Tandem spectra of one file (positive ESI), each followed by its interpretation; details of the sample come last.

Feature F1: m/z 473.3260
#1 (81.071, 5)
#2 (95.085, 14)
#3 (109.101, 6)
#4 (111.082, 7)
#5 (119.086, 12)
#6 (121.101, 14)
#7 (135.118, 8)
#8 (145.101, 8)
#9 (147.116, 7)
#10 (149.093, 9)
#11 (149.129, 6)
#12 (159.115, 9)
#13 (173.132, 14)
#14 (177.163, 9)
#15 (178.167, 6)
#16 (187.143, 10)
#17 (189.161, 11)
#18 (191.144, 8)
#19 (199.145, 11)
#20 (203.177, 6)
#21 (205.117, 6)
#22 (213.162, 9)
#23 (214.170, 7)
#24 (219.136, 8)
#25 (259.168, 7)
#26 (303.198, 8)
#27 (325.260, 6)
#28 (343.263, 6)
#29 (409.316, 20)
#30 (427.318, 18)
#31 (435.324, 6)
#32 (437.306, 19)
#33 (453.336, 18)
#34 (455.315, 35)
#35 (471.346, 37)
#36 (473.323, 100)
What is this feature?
Ion formula probably C29H45O5+. Elutes at 5.9 min.

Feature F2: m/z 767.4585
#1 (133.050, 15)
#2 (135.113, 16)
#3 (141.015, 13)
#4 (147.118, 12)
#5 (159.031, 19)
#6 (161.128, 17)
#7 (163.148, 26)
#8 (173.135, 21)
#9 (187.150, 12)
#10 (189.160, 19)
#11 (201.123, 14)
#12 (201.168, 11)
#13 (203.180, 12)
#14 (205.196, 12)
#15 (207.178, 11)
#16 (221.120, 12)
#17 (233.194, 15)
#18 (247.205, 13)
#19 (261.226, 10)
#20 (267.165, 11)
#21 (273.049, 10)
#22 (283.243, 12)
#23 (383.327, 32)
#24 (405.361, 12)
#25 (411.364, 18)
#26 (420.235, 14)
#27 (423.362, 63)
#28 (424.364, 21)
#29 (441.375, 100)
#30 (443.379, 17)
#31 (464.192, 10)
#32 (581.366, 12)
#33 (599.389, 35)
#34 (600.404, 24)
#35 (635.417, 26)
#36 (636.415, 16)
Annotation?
Ion formula probably C41H67O13+. This spectrum alone may not be enough to confirm it. Elutes at 5.9 min.

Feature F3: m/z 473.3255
#1 (109.101, 9) [C8H13+]
#2 (119.083, 15)
#3 (121.099, 11)
#4 (123.115, 10) [C9H15+]
#5 (133.102, 19)
#6 (135.081, 9) [C9H11O+]
#7 (135.118, 11)
#8 (145.101, 15) [C11H13+]
#9 (147.117, 9) [C11H15+]
#10 (149.133, 20) [C11H17+]
#11 (157.102, 8)
#12 (161.130, 9)
#13 (163.148, 16) [C12H19+]
#14 (173.132, 27) [C13H17+]
#15 (177.161, 60)
#16 (185.133, 9)
#17 (187.145, 11)
#18 (189.165, 14)
#19 (199.145, 9)
#20 (201.168, 9)
#21 (203.178, 18) [C15H23+]
#22 (205.157, 10) [C14H21O+]
#23 (211.149, 9)
#24 (217.123, 9)
#25 (219.137, 11) [C14H19O2+]
#26 (245.154, 17) [C16H21O2+]
#27 (279.164, 9)
#28 (409.305, 16)
#29 (424.328, 10)
#30 (427.320, 26) [C28H43O3+ loss of CH2O2]
#31 (447.238, 11)
#32 (453.332, 16)
#33 (455.316, 100) [C29H43O4+ loss of H2O]
#34 (456.319, 24)
#35 (471.341, 32)
#36 (473.325, 58) [precursor]
Which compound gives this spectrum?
The ion is C29H45O5+. A better scan would help confirm this. Elutes at 6.0 min.

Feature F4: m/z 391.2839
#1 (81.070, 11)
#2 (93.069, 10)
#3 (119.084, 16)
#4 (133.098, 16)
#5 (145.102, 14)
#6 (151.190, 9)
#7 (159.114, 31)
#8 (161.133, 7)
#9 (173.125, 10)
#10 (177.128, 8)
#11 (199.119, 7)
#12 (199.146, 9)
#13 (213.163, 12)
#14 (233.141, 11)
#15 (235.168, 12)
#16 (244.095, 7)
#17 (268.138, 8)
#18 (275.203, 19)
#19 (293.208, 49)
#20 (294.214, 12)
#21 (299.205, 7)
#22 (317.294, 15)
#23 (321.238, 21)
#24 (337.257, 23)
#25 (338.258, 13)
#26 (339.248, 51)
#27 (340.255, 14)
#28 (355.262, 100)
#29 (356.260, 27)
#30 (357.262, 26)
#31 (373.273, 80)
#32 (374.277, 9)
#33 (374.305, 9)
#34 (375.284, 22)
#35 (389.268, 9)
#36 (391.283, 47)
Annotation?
The ion is C24H39O4+. Possibly formed in the source. Elutes at 6.0 min.

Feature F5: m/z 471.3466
#1 (95.084, 9) [C7H11+]
#2 (109.101, 6) [C8H13+]
#3 (111.081, 9)
#4 (121.100, 8) [C9H13+]
#5 (123.117, 8) [C9H15+]
#6 (133.102, 5)
#7 (135.116, 6) [C10H15+]
#8 (147.117, 5) [C11H15+]
#9 (149.133, 7) [C11H17+]
#10 (159.116, 5) [C12H15+]
#11 (161.135, 7)
#12 (163.149, 10)
#13 (173.130, 8)
#14 (175.147, 6) [C13H19+]
#15 (177.162, 12) [C13H21+]
#16 (187.147, 8) [C14H19+]
#17 (189.164, 7)
#18 (191.180, 5)
#19 (201.162, 5)
#20 (203.179, 15) [C15H23+]
#21 (217.195, 7) [C16H25+]
#22 (221.189, 7) [C15H25O+]
#23 (231.138, 6) [C15H19O2+]
#24 (233.154, 6) [C15H21O2+]
#25 (259.167, 6) [C17H23O2+]
#26 (277.179, 6) [C17H25O3+ loss of C13H22O]
#27 (287.201, 7) [C19H27O2+ loss of C11H20O2]
#28 (303.191, 5)
#29 (305.208, 6)
#30 (407.327, 9)
#31 (425.340, 10) [C29H45O2+ loss of CH2O2]
#32 (435.327, 14)
#33 (441.335, 13) [C29H45O3+ loss of CH2O]
#34 (453.336, 63) [C30H45O3+ loss of H2O]
#35 (454.341, 13)
#36 (471.345, 100) [precursor]
What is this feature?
Likely formula C30H46O4 ([M+H]+, ion C30H47O4+). Elutes at 6.0 min.

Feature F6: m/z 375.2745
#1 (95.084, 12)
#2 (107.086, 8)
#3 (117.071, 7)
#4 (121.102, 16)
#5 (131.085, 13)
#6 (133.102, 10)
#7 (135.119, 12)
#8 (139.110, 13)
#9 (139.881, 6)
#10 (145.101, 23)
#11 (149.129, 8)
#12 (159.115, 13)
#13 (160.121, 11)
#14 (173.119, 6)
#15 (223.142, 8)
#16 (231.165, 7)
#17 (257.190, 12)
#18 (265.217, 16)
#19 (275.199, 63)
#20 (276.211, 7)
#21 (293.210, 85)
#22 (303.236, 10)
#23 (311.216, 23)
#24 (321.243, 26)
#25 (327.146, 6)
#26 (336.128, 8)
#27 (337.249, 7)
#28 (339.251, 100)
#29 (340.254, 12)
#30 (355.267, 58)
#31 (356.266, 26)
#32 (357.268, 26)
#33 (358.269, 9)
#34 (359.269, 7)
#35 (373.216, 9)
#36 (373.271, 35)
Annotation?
Precursor loses HF to 355.267, 3 H2O to 321.243. By mass alone: 145.101 C11H13+, 131.085 C10H11+, 107.086 C8H11+. Candidate ion formulas, none certain: C20H39O6+, score 0.31. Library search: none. Elutes at 6.0 min.

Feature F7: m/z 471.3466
#1 (107.084, 7)
#2 (109.101, 8) [C8H13+]
#3 (133.099, 10)
#4 (145.100, 6) [C11H13+]
#5 (147.117, 10) [C11H15+]
#6 (149.132, 17) [C11H17+]
#7 (159.115, 8) [C12H15+]
#8 (161.132, 8) [C12H17+]
#9 (163.150, 9)
#10 (173.132, 14) [C13H17+]
#11 (175.150, 10)
#12 (177.163, 26) [C13H21+]
#13 (178.168, 10)
#14 (187.149, 6)
#15 (189.162, 7) [C14H21+]
#16 (201.160, 6)
#17 (203.180, 20)
#18 (207.173, 7) [C14H23O+]
#19 (217.158, 6) [C15H21O+]
#20 (217.194, 6) [C16H25+]
#21 (233.152, 11) [C15H21O2+]
#22 (237.147, 6) [C14H21O3+]
#23 (245.151, 7)
#24 (247.167, 6)
#25 (263.162, 7) [C16H23O3+]
#26 (277.179, 10) [C17H25O3+ loss of C13H22O]
#27 (407.331, 6) [C29H43O+ loss of CH2O2 + H2O]
#28 (425.340, 11) [C29H45O2+ loss of CH2O2]
#29 (435.326, 16)
#30 (436.329, 6)
#31 (441.335, 13) [C29H45O3+ loss of CH2O]
#32 (453.337, 71) [C30H45O3+ loss of H2O]
#33 (454.339, 15)
#34 (455.316, 29) [C29H43O4+ loss of CH4]
#35 (456.325, 10)
#36 (471.345, 100) [precursor]
Best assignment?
Likely formula C30H46O4 ([M+H]+, ion C30H47O4+). Elutes at 6.0 min.

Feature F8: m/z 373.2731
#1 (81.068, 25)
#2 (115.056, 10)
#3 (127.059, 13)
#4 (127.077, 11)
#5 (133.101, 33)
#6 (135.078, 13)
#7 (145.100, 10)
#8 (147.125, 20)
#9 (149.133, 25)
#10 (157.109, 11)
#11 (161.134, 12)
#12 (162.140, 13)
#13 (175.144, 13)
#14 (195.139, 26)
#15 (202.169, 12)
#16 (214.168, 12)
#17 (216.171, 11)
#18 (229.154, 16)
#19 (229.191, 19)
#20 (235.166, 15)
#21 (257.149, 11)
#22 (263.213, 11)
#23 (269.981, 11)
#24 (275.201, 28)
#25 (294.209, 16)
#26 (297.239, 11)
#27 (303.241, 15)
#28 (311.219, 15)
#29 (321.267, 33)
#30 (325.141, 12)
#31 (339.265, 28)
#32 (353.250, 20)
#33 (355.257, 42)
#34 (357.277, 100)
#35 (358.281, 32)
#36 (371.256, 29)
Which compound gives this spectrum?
The ion is C24H37O3+. Elutes at 6.0 min.

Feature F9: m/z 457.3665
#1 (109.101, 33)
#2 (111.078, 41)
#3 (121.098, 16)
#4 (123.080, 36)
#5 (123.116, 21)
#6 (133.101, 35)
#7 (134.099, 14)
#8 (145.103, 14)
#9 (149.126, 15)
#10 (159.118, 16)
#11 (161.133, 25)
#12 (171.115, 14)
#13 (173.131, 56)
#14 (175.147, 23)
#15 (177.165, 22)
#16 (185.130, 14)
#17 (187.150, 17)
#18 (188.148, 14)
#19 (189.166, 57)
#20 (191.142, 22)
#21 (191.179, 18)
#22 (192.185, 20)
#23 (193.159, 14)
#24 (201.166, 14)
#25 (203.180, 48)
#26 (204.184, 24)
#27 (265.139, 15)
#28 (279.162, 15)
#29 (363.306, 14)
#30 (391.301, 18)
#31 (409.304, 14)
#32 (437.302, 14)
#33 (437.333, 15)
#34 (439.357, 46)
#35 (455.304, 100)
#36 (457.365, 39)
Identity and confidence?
The ion is C30H49O3+. Elutes at 6.1 min.

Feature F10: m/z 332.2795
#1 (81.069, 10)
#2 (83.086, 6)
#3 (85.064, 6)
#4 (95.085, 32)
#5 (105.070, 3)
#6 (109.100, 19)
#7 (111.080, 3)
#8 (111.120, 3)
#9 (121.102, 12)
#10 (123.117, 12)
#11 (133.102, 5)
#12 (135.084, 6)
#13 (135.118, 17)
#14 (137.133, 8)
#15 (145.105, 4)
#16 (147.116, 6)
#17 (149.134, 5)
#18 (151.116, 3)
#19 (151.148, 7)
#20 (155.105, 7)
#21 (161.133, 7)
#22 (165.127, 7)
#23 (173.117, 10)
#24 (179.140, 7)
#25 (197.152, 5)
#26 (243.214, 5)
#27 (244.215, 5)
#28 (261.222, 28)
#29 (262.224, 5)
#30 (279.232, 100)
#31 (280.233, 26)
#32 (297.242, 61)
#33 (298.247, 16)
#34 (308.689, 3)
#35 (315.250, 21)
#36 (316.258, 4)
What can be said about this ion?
Likely formula C18H34O4 ([M+NH4]+, ion C18H38NO4+). Elutes at 6.1 min.

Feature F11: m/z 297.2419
#1 (79.055, 6) [C6H7+]
#2 (81.069, 19) [C6H9+]
#3 (83.086, 4)
#4 (85.065, 8) [C5H9O+]
#5 (93.068, 5)
#6 (95.085, 20) [C7H11+]
#7 (97.101, 5) [C7H13+]
#8 (98.099, 4)
#9 (105.071, 5)
#10 (109.103, 15)
#11 (121.100, 15) [C9H13+ loss of C9H20O3]
#12 (123.116, 17) [C9H15+ loss of C9H18O3]
#13 (131.083, 5)
#14 (133.099, 6)
#15 (135.117, 12) [C10H15+ loss of C8H18O3]
#16 (137.132, 10) [C10H17+ loss of C8H16O3]
#17 (139.111, 4) [C9H15O+ loss of C9H18O2]
#18 (145.093, 3)
#19 (147.114, 8)
#20 (149.132, 7) [C11H17+ loss of C7H16O3]
#21 (151.144, 3)
#22 (153.125, 6)
#23 (155.109, 4)
#24 (165.121, 5)
#25 (173.130, 4)
#26 (176.153, 4)
#27 (179.141, 7)
#28 (209.155, 7)
#29 (219.177, 5)
#30 (243.209, 10)
#31 (244.217, 4)
#32 (261.220, 14) [C18H29O+ loss of 2 H2O]
#33 (262.224, 7)
#34 (279.231, 100) [C18H31O2+ loss of H2O]
#35 (280.234, 13)
#36 (297.242, 71) [precursor]
Which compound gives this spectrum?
The ion is C18H33O3+. A better scan would help confirm this. Elutes at 6.1 min.

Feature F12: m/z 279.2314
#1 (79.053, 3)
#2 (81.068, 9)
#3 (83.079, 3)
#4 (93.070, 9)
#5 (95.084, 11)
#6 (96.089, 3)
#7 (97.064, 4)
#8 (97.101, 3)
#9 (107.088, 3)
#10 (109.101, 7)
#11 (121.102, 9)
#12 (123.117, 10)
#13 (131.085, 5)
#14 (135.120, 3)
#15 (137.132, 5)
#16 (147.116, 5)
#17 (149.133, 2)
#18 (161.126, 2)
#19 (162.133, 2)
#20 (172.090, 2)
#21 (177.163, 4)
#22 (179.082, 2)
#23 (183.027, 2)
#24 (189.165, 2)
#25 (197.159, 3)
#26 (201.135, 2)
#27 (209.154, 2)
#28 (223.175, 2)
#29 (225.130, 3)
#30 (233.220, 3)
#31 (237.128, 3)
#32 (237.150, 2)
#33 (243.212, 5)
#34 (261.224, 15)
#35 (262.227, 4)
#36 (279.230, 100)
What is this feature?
The ion is C18H31O2+. Elutes at 6.1 min.

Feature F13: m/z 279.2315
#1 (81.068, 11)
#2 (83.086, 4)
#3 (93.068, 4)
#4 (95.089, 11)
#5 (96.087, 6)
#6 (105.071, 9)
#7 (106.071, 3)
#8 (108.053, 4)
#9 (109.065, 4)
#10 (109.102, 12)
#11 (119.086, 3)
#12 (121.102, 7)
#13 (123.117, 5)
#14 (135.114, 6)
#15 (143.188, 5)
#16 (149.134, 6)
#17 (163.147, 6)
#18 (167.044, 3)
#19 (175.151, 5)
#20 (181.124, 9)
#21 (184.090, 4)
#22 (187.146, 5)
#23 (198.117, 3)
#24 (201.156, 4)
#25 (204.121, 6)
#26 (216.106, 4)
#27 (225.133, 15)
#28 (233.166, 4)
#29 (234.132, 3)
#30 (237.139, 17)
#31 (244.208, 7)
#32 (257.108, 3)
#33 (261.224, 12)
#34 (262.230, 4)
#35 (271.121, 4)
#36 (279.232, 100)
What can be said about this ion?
Ion formula probably C18H31O2+. Elutes at 6.1 min.

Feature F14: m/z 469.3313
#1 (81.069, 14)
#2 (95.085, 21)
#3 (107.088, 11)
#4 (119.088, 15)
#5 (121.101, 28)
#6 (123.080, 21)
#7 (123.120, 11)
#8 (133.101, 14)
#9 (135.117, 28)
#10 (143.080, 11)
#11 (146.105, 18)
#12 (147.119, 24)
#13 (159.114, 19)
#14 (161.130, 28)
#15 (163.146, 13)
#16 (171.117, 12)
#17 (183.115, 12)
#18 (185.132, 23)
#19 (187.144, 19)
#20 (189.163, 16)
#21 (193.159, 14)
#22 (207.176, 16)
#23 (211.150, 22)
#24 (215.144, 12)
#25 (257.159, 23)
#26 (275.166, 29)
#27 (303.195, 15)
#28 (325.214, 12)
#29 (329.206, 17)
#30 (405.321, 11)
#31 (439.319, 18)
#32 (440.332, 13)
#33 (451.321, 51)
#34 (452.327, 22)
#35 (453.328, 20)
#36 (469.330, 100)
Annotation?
The ion is C30H45O4+. Elutes at 6.1 min.

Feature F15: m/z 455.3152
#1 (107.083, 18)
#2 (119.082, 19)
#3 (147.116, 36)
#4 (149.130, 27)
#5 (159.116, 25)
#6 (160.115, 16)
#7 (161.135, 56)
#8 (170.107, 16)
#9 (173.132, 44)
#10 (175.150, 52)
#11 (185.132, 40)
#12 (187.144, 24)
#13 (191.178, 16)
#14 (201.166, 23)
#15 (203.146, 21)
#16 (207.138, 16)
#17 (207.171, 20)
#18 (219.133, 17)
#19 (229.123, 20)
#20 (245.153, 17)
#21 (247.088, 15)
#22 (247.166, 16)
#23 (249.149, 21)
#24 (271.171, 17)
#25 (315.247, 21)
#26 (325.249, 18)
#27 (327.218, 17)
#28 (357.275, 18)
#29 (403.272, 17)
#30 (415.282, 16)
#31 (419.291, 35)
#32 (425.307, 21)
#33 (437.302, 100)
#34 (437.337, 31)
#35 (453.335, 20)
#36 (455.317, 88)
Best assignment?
Precursor loses H2O to 437.302. By mass alone: 173.132 C13H17+, 159.116 C12H15+, 147.116 C11H15+. No confident formula. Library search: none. Elutes at 6.2 min.

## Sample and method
Organism: Mus musculus
Acquired on: Bruker impact HD (Q-TOF)
Preparation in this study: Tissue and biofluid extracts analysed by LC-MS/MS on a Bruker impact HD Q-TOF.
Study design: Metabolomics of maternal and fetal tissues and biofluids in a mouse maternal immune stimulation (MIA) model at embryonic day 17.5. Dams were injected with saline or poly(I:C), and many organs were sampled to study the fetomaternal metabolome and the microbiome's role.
Run details: time: embryonic day 17.5
Project: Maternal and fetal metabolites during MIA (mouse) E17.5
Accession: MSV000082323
